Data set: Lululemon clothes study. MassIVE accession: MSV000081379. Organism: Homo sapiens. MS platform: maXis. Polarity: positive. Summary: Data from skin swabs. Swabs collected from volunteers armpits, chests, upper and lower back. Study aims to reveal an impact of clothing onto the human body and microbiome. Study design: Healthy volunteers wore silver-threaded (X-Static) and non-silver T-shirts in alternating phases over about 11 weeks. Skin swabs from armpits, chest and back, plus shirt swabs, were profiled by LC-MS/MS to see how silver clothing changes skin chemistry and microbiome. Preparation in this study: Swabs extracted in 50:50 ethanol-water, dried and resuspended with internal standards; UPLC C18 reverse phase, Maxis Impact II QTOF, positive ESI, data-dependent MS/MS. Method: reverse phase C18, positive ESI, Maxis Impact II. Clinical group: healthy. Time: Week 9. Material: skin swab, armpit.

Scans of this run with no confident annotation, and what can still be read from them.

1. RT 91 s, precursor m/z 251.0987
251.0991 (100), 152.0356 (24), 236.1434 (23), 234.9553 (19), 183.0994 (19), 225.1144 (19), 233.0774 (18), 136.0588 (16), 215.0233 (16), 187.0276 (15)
Ion formula C10H16N2NaO4+; adduct and structure open. This ion alone may not settle the call.

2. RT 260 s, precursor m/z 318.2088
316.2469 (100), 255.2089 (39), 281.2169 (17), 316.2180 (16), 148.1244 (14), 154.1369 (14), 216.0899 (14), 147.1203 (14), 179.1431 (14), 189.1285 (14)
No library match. Formula: undetermined.

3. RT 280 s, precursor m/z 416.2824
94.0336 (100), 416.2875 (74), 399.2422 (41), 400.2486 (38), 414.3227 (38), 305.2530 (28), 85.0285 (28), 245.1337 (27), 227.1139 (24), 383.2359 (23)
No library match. Formula: undetermined.

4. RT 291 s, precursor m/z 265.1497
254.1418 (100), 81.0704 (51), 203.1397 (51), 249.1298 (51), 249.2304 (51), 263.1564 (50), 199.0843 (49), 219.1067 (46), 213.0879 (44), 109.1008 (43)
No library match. Formula: undetermined. Mass differences fit C2H6O to 219.1067. Fragments with one fitting formula: 81.0704 C6H9+.

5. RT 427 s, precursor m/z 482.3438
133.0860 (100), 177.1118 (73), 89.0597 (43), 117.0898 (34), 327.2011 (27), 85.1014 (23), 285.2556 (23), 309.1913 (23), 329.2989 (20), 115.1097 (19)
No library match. Formula: undetermined. Fragments with one fitting formula: 89.0597 C4H9O2+, 85.1014 C6H13+.
